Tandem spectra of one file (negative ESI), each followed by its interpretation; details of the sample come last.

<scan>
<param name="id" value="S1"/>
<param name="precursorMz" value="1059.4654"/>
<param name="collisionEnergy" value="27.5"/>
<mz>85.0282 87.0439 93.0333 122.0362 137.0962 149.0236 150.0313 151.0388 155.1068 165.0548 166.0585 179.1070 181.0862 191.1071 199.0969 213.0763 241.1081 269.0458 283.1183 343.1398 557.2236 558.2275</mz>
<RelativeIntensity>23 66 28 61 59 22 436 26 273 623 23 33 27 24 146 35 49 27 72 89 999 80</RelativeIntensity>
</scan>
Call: Low-mass fragments fit 150.0313 C6H4N3O2-, 122.0362 C5H4N3O-. No confident formula. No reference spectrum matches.

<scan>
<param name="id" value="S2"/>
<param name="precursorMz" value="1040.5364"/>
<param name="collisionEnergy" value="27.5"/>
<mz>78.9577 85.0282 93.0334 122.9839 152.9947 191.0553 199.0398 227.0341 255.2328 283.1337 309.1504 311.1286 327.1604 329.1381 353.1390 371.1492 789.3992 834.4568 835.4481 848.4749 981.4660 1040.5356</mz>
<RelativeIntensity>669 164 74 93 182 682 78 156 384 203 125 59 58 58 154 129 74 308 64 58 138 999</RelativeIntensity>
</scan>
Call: Neutral losses: C3H9N to 981.4660. No confident formula. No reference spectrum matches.

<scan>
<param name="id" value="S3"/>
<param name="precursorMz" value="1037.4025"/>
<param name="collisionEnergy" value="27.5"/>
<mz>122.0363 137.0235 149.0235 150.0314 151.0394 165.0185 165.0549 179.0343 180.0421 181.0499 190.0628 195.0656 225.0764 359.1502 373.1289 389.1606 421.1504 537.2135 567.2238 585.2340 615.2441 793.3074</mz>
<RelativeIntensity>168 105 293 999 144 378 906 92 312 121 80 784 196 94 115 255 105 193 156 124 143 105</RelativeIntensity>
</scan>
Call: Low-mass fragments fit 150.0314 C6H4N3O2-, 122.0363 C5H4N3O-. No confident formula. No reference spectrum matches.

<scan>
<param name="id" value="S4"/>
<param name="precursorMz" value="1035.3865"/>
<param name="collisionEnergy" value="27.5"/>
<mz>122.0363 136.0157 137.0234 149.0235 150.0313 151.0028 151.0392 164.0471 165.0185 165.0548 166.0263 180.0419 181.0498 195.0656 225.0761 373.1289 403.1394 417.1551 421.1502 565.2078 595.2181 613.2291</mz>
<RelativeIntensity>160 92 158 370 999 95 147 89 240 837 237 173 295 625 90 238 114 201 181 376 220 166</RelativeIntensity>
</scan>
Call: Low-mass fragments fit 166.0263 C6H4N3O3-, 150.0313 C6H4N3O2-, 122.0363 C5H4N3O-. No confident formula. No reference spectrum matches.

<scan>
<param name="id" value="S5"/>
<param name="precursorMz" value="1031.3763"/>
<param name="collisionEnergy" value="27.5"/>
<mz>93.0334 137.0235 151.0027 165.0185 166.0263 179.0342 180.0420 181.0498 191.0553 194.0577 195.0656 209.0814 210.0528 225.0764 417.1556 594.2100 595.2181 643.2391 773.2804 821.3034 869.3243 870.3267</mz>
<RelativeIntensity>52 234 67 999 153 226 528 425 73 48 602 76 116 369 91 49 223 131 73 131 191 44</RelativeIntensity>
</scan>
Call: Neutral losses: C6H10O5 to 869.3243. Low-mass fragments fit 166.0263 C6H4N3O3-. No confident formula. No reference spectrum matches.

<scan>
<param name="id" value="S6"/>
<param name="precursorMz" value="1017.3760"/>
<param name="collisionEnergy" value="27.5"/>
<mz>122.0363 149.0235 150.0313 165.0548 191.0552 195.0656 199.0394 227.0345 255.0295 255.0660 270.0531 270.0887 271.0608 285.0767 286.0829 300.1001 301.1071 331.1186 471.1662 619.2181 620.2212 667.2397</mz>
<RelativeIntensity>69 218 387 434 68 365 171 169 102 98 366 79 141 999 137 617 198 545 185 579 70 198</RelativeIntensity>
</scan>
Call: Low-mass fragments fit 150.0313 C6H4N3O2-, 122.0363 C5H4N3O-. No confident formula. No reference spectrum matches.

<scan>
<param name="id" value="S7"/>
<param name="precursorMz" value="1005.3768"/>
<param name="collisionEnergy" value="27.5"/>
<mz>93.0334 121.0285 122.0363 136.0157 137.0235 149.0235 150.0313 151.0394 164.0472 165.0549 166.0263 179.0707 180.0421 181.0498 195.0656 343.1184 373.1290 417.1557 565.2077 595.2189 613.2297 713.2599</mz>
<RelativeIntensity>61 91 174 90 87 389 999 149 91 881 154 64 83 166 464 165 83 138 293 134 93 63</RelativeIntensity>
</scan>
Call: Low-mass fragments fit 166.0263 C6H4N3O3-, 150.0313 C6H4N3O2-, 122.0363 C5H4N3O-. No confident formula. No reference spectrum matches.

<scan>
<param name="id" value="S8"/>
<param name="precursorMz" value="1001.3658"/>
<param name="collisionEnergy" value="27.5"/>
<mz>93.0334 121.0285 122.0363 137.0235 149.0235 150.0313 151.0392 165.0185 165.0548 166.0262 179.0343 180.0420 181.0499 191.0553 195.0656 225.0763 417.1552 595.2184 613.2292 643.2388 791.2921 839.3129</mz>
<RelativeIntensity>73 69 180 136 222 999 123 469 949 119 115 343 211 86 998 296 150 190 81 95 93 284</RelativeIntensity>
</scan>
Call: Low-mass fragments fit 166.0262 C6H4N3O3-, 150.0313 C6H4N3O2-, 122.0363 C5H4N3O-. No confident formula. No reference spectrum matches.

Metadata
Organism listed for the study: Lonicera japonica
Mass spectrometer: Q Exactive
Dataset: Reference metabolome of Lonicera japonica, several tissues, redundant spectra removed
